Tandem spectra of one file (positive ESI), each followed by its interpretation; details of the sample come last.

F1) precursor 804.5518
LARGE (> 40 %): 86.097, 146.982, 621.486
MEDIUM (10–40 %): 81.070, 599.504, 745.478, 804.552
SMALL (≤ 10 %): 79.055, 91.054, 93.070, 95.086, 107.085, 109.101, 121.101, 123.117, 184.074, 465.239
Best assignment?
Tentatively the lipid PC 36:4 (C44H80NO8P, [M+Na]+). It comes off at 19.0 min.
Peaks:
81.070 C6H9+
86.097 C5H12N+
93.070 C7H9+
95.086 C7H11+
109.101 C8H13+
146.982 C2H5NaO4P+
745.478 C41H71NaO8P+ loss of C3H9N
804.552 C44H80NNaO8P+ (precursor)

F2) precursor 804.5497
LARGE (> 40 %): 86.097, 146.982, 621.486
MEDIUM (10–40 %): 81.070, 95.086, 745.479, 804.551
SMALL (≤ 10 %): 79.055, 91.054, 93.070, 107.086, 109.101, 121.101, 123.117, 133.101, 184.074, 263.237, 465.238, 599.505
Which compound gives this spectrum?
Tentatively the lipid PC 36:4 (C44H80NO8P, [M+Na]+). It comes off at 19.0 min.
Peaks:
81.070 C6H9+
86.097 C5H12N+
95.086 C7H11+
109.101 C8H13+
146.982 C2H5NaO4P+
599.505 C39H67O4+
745.479 C41H71NaO8P+ loss of C3H9N
804.551 C44H80NNaO8P+ (precursor)

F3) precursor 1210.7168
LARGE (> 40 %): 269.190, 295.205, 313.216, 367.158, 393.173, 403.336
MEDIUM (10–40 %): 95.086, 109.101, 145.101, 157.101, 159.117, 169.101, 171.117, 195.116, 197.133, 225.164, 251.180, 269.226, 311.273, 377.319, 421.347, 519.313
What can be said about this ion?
Small ions: 171.117 C13H15+, 169.101 C13H13+, 159.117 C12H15+, 157.101 C12H13+, 145.101 C11H13+, 109.101 C8H13+, 95.086 C7H11+. Formula: undetermined. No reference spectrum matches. It comes off at 19.0 min.

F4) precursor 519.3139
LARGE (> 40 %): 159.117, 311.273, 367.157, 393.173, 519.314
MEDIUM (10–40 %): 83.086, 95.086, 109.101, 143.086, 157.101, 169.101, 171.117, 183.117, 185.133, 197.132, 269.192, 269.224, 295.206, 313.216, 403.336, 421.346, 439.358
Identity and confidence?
Losses from the precursor: SO3 to 439.358. Candidate ion formulas, none certain: C30H47O5S+ (92% of fragment height). Assuming C30H47O5S+: fragment formulas: 439.358 C30H47O2+, 421.346 C30H45O+, 393.173 C21H29O5S+, 367.157 C19H27O5S+, 313.216 C21H29O2+, 311.273 C23H35+, 295.206 C21H27O+, 269.192 C19H25O+, 197.132 C15H17+, 185.133 C14H17+, 183.117 C14H15+, 171.117 C13H15+, 169.101 C13H13+, 159.117 C12H15+, 157.101 C12H13+, 143.086 C11H11+, 109.101 C8H13+, 95.086 C7H11+, 83.086 C6H11+. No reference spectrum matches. It comes off at 19.0 min.

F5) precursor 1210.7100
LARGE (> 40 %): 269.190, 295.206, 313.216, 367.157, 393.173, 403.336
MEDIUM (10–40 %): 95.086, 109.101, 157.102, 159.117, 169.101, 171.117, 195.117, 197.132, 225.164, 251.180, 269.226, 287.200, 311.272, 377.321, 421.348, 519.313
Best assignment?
Small ions: 171.117 C13H15+, 169.101 C13H13+, 159.117 C12H15+, 157.102 C12H13+, 109.101 C8H13+, 95.086 C7H11+. Formula: undetermined. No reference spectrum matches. It comes off at 19.0 min.

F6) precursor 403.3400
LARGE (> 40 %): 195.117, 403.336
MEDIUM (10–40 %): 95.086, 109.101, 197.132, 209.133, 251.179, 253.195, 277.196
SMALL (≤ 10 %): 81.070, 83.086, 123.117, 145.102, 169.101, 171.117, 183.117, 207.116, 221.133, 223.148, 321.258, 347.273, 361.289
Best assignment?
Small ions: 171.117 C13H15+, 169.101 C13H13+, 145.102 C11H13+, 123.117 C9H15+, 109.101 C8H13+, 95.086 C7H11+, 83.086 C6H11+, 81.070 C6H9+. Formula: undetermined. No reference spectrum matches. It comes off at 19.0 min.

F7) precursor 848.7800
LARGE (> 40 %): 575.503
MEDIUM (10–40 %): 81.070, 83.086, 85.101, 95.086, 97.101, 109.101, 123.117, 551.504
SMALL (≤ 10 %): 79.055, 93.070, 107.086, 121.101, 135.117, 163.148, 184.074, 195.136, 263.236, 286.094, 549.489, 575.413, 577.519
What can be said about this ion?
Small ions: 123.117 C9H15+, 121.101 C9H13+, 109.101 C8H13+, 97.101 C7H13+, 95.086 C7H11+, 85.101 C6H13+, 83.086 C6H11+, 81.070 C6H9+. Formula: undetermined. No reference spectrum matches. It comes off at 19.0 min.

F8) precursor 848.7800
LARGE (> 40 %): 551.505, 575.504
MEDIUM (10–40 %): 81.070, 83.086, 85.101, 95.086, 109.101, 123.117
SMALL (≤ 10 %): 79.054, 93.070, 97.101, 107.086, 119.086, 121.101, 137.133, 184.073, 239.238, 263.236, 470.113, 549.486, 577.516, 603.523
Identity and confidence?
Small ions: 123.117 C9H15+, 109.101 C8H13+, 95.086 C7H11+, 85.101 C6H13+, 83.086 C6H11+, 81.070 C6H9+. Formula: undetermined. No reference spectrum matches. It comes off at 19.1 min.

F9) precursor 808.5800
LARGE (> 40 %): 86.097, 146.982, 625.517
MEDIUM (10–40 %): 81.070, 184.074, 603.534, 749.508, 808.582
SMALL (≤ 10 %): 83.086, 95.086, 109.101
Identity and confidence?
Ion C44H84NNaO8P+, likely [M+Na]+ of C44H84NO8P; structure open. Likely class: Glycerophospholipids. It comes off at 19.1 min.
Peaks:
81.070 C6H9+
86.097 C5H12N+
95.086 C7H11+
109.101 C8H13+
146.982 C2H5NaO4P+
749.508 C41H75NaO8P+ loss of C3H9N
808.582 C44H84NNaO8P+ (precursor)

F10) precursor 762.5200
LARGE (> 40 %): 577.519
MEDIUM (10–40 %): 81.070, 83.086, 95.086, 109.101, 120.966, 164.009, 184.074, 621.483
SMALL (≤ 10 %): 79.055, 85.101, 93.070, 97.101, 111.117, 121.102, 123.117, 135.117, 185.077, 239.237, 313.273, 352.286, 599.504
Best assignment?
Probably PS 34:2, C40H74NO10P, as [M+H]+. The selected precursor is its M+2 isotope peak. It comes off at 19.1 min.

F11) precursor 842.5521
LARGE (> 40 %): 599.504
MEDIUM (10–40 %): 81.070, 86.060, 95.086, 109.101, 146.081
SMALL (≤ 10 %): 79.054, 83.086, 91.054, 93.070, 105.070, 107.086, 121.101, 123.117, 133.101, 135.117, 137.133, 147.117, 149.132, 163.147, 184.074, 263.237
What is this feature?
Ion C45H81NO11P+, likely [M+H]+ of C45H80NO11P; structure open. It comes off at 19.2 min.
Peaks:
79.054 C6H7+
81.070 C6H9+
83.086 C6H11+
86.060 C4H8NO+
93.070 C7H9+
95.086 C7H11+
105.070 C8H9+
107.086 C8H11+
109.101 C8H13+
121.101 C9H13+
123.117 C9H15+
133.101 C10H13+
146.081 C6H12NO3+
147.117 C11H15+
184.074 C5H15NO4P+
263.237 C18H31O+
599.504 C39H67O4+

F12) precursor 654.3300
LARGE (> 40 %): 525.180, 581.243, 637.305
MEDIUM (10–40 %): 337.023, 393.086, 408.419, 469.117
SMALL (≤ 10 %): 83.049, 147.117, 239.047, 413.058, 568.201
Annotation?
[M+NH4]+ of C33H50O8P2; best candidate, uncertain: CC(C)(C)c1ccc(OP2(=O)OCC3(CO2)COP(=O)(Oc2ccc(C(C)(C)C)cc2C(C)(C)C)OC3)c(C(C)(C)C)c1. Likely class: Organic phosphoric acids and derivatives. It comes off at 19.2 min.
Candidates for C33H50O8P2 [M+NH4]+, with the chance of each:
CC(C)(C)c1ccc(OP2(=O)OCC3(CO2)COP(=O)(Oc2ccc(C(C)(C)C)cc2C(C)(C)C)OC3)c(C(C)(C)C)c1 (66%)
none of these (34%)
Peaks:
83.049 C5H7O+
147.117 C11H15+
337.023 C11H15O8P2+
393.086 C15H23O8P2+
469.117 C21H27O8P2+
525.180 C25H35O8P2+
581.243 C29H43O8P2+ loss of C4H11N
637.305 C33H51O8P2+ loss of NH3

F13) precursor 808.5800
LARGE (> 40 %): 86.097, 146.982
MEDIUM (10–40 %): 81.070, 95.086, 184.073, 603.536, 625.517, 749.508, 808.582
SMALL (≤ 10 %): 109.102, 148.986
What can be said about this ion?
Ion C44H84NNaO8P+, likely [M+Na]+ of C44H84NO8P; structure open. Likely class: Glycerophospholipids. It comes off at 19.2 min.
Peaks:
81.070 C6H9+
86.097 C5H12N+
95.086 C7H11+
109.102 C8H13+
146.982 C2H5NaO4P+
749.508 C41H75NaO8P+ loss of C3H9N
808.582 C44H84NNaO8P+ (precursor)

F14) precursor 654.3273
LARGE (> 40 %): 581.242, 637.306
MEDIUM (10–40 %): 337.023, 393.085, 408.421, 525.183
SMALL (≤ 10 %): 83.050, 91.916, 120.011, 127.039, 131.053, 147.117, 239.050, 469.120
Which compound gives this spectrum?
Small ions: 147.117 C11H15+, 83.050 C5H7O+. Formula: undetermined. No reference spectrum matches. It comes off at 19.2 min.

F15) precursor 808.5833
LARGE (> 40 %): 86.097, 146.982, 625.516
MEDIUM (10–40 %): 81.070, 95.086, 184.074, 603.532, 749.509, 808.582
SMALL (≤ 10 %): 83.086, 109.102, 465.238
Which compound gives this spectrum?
Ion C44H84NNaO8P+, likely [M+Na]+ of C44H84NO8P; structure open. Likely class: Glycerophospholipids. It comes off at 19.2 min.
Peaks:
81.070 C6H9+
83.086 C6H11+
86.097 C5H12N+
95.086 C7H11+
146.982 C2H5NaO4P+
603.532 C37H72NaO4+
749.509 C41H75NaO8P+ loss of C3H9N
808.582 C44H84NNaO8P+ (precursor)

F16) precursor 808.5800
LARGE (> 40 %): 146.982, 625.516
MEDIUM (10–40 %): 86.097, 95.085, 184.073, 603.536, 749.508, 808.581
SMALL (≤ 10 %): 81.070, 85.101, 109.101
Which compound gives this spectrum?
Ion C44H84NNaO8P+, likely [M+Na]+ of C44H84NO8P; structure open. Likely class: Glycerophospholipids. It comes off at 19.2 min.
Peaks:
81.070 C6H9+
86.097 C5H12N+
95.085 C7H11+
109.101 C8H13+
146.982 C2H5NaO4P+
749.508 C41H75NaO8P+ loss of C3H9N
808.581 C44H84NNaO8P+ (precursor)

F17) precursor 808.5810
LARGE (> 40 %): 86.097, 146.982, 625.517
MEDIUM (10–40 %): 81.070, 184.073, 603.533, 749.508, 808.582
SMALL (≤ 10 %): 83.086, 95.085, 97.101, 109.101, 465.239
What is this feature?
Ion C44H84NNaO8P+, likely [M+Na]+ of C44H84NO8P; structure open. Likely class: Glycerophospholipids. It comes off at 19.2 min.
Peaks:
81.070 C6H9+
86.097 C5H12N+
95.085 C7H11+
109.101 C8H13+
146.982 C2H5NaO4P+
749.508 C41H75NaO8P+ loss of C3H9N
808.582 C44H84NNaO8P+ (precursor)

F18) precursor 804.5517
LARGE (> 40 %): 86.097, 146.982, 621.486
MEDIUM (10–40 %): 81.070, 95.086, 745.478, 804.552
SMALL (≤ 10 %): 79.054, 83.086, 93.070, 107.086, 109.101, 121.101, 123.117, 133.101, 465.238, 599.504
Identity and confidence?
Tentatively the lipid PC 36:4 (C44H80NO8P, [M+Na]+). It comes off at 19.3 min.
Peaks:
81.070 C6H9+
86.097 C5H12N+
93.070 C7H9+
95.086 C7H11+
109.101 C8H13+
146.982 C2H5NaO4P+
745.478 C41H71NaO8P+ loss of C3H9N
804.552 C44H80NNaO8P+ (precursor)

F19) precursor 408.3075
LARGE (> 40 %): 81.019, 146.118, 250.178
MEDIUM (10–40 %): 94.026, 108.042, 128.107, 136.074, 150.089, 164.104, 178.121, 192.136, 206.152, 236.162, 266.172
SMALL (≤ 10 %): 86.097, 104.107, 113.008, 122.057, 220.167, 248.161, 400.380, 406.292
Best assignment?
Small ions: 146.118 C7H16NO2+, 86.097 C5H12N+. Formula: undetermined. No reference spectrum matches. It comes off at 19.4 min.

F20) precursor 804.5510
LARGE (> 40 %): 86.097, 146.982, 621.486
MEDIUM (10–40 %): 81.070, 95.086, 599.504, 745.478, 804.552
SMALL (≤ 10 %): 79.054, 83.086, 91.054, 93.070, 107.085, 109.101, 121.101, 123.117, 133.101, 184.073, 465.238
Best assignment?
Tentatively the lipid PC 36:4 (C44H80NO8P, [M+Na]+). It comes off at 19.4 min.
Peaks:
81.070 C6H9+
86.097 C5H12N+
93.070 C7H9+
95.086 C7H11+
109.101 C8H13+
146.982 C2H5NaO4P+
745.478 C41H71NaO8P+ loss of C3H9N
804.552 C44H80NNaO8P+ (precursor)

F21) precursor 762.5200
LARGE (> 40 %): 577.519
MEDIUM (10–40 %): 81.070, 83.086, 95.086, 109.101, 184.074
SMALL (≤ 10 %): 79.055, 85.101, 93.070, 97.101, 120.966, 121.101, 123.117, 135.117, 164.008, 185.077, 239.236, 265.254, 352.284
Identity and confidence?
Probably PS 34:2, C40H74NO10P, as [M+H]+. The selected precursor is its M+2 isotope peak. It comes off at 19.4 min.

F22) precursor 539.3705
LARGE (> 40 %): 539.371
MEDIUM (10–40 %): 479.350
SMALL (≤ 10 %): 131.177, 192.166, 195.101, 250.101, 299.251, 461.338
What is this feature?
Ion formula probably C32H52NaO5+. It comes off at 19.4 min.
Candidates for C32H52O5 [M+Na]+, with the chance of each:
CC(=O)OC1CC2C(C3(C)CCC(C(C)(C)O)O3)CCC2(C)C2(C)CCC3C(C)(C)C(=O)CCC3(C)C12 (11%)
none of these (89%)
Peaks:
195.101 C11H15O3+
461.338 C30H46NaO2+ loss of C2H6O3
479.350 C30H48NaO3+ loss of C2H4O2
539.371 C32H52NaO5+ (precursor)

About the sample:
Organism: Fusarium culmorum
Instrument: Q-Exactive
Preparation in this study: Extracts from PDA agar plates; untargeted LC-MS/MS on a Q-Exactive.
Run details: treatment: monoculture; medium: PDA agar
Dataset: Fusarium - Serratia Interaction
Keywords: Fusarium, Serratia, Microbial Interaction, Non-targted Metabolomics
